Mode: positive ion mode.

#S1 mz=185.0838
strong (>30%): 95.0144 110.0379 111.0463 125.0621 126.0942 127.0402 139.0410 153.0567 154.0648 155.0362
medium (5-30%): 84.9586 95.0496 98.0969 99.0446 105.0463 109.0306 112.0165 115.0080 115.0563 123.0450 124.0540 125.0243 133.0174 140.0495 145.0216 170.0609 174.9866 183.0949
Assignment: Neutral losses: CH4O to 153.0567, C2H6O to 139.0410, C2H4O2 to 125.0621. By mass alone: 98.0969 C6H12N+. RT 2.9 min.

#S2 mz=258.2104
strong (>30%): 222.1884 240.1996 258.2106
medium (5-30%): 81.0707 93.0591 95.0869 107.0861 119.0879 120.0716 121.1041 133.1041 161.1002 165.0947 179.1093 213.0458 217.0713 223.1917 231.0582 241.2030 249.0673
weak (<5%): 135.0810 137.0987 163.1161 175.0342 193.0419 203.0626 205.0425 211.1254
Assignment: Neutral losses: H2O to 240.1996, 2 H2O to 222.1884. By mass alone: 95.0869 C7H11+. RT 3.0 min.

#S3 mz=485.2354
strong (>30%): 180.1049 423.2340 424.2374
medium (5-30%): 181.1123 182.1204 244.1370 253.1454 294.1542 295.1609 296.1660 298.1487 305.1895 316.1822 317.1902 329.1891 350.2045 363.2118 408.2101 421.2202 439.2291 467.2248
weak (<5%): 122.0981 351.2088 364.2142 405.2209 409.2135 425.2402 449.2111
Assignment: Ranked ion formulas (unconfirmed): C30H34N2O2P+ (score 0.33, explains 100%). Neutral losses: H2O to 467.2248. RT 3.0 min.

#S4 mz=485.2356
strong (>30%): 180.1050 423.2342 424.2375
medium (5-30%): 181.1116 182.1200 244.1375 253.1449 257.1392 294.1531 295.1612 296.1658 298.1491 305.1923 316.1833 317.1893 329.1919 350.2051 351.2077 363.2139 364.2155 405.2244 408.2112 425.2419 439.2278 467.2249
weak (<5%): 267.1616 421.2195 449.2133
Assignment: Ranked ion formulas (unconfirmed): C30H34N2O2P+ (score 0.24, explains 100%). RT 3.0 min.

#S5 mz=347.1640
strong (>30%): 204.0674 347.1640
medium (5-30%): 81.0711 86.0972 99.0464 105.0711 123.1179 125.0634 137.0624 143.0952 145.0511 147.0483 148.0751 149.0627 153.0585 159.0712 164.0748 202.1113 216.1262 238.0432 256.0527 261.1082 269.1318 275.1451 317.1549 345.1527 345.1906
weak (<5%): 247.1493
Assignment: Neutral losses: CH2O to 317.1549. By mass alone: 123.1179 C9H15+, 86.0972 C5H12N+, 81.0711 C6H9+. Often a marker: 86.0972 (leucine or isoleucine immonium); isomers are possible. RT 3.2 min.

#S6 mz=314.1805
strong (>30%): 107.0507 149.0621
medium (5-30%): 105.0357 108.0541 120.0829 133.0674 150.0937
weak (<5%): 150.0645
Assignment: Ranked ion formulas (unconfirmed): C16H28NO3S+ (score 0.20, explains 75%). RT 3.2 min.

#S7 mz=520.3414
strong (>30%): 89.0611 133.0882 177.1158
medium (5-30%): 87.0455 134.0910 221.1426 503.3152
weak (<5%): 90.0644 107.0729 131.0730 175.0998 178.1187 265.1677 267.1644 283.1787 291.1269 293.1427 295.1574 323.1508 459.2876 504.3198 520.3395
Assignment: Ranked ion formulas (unconfirmed): C25H50N3O6S+ (score 0.18, explains 100%); C28H46N3O6+ (score 0.11, explains 94%). Neutral losses: NH3 to 503.3152. By mass alone: 89.0611 C4H9O2+, 87.0455 C4H7O2+. Often a marker: 89.0611 (polyethylene glycol unit); isomers are possible. RT 3.2 min.

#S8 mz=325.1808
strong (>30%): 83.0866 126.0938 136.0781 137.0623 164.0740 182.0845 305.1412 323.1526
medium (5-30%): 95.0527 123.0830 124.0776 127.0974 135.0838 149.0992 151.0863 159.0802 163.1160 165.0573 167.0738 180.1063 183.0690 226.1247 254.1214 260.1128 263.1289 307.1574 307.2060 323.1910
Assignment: By mass alone: 124.0776 C7H10NO+, 83.0866 C6H11+. RT 3.2 min.

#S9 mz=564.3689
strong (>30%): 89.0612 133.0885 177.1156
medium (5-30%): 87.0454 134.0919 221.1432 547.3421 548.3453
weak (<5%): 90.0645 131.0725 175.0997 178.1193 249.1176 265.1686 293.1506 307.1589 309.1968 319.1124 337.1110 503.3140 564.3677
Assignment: Neutral losses: NH3 to 547.3421. By mass alone: 89.0612 C4H9O2+, 87.0454 C4H7O2+. Often a marker: 89.0612 (polyethylene glycol unit); isomers are possible. RT 3.3 min.

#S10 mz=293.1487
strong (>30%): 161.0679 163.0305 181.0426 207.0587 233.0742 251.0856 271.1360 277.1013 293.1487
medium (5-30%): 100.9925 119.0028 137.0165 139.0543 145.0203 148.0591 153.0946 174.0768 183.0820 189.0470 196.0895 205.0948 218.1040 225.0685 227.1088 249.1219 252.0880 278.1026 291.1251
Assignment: Tentative composition C13H22N2NaO4+. This scan alone may not settle the call. Much of the strong signal is not assigned to this ion. RT 3.3 min.

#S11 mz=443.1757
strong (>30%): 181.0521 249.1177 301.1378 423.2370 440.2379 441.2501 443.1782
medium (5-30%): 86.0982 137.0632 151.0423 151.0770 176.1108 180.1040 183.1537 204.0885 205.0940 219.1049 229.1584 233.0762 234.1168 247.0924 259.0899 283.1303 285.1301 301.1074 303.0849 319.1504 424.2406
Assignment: By mass alone: 86.0982 C5H12N+. Often a marker: 86.0982 (leucine or isoleucine immonium); isomers are possible. RT 3.3 min.

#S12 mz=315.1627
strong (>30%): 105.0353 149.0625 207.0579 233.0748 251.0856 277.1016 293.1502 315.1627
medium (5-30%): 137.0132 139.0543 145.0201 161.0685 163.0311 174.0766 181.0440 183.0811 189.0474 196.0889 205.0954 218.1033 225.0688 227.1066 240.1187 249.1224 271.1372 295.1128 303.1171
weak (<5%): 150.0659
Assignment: Tentative composition C19H23O4+. This scan alone may not settle the call. Much of the strong signal is not assigned to this ion. RT 3.4 min.

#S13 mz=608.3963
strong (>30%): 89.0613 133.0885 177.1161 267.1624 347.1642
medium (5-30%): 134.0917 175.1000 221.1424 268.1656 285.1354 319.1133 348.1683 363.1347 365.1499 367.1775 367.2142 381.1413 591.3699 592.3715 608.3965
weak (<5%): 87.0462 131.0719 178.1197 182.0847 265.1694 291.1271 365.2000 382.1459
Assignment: Neutral losses: NH3 to 591.3699. By mass alone: 89.0613 C4H9O2+. Often a marker: 89.0613 (polyethylene glycol unit); isomers are possible. RT 3.4 min.

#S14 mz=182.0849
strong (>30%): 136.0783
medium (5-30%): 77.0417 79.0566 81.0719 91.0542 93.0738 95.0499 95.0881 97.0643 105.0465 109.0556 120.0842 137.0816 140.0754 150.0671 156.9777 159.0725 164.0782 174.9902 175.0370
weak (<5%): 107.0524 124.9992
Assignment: Ranked ion formulas (unconfirmed): C6H16NO3S+ (score 0.59, explains 37%). Top candidate: [M+H]+ of C6H15NO3S. Under C6H16NO3S+: fragments: 136.0783 C5H14NOS+, 120.0842 C5H14NS+, 97.0643 C6H9O+, 95.0499 C6H7O+, 81.0719 C6H9+, 77.0417 C3H9S+. Neutral losses: C2H2O to 140.0754, CH2O2 to 136.0783. RT 3.5 min.

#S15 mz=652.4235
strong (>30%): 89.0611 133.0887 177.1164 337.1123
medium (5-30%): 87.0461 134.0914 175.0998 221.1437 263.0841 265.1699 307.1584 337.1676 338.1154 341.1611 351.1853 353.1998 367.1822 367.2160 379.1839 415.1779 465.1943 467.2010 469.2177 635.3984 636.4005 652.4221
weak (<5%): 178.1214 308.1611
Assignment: Tentative composition C32H62NO12+. The call may need more than this one scan. RT 3.5 min.
Peak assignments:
  89.0611 = C4H9O2+
  263.0841 = C21H11+
  337.1123 = C13H21O10+
  341.1611 = C17H25O7+
  415.1779 = C16H31O12+
  635.3984 = C32H59O12+ (NH3 lost)
  652.4221 = precursor

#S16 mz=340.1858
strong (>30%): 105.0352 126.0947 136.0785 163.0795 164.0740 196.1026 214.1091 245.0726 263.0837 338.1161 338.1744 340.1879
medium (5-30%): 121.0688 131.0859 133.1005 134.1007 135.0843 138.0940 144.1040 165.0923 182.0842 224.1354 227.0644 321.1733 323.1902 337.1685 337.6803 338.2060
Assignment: By mass alone: 144.1040 C7H14NO2+. RT 3.5 min.

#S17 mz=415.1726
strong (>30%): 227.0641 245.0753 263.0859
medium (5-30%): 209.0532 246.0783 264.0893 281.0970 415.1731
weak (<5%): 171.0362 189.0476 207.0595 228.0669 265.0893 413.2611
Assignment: No confident match or formula. RT 3.5 min.

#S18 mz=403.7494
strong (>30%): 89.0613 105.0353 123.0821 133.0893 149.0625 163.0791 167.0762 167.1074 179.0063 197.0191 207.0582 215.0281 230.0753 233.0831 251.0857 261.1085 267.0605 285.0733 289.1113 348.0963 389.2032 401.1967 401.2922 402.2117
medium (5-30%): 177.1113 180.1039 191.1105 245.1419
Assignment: By mass alone: 89.0613 C4H9O2+. Often a marker: 89.0613 (polyethylene glycol unit); isomers are possible. RT 3.7 min.

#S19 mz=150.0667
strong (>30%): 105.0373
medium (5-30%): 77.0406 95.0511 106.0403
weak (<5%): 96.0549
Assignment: Likely formula C7H7N3O ([M+H]+, ion C7H8N3O+). Much of the strong signal is not assigned to this ion. RT 3.7 min.

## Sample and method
Sample origin: Homo sapiens
Acquired on: impact
Preparation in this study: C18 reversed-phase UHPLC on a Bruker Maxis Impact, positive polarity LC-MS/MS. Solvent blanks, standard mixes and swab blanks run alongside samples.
Sample metadata: method: C18 RP-UHPLC, positive mode, Bruker Maxis Impact; material: Stool
Study: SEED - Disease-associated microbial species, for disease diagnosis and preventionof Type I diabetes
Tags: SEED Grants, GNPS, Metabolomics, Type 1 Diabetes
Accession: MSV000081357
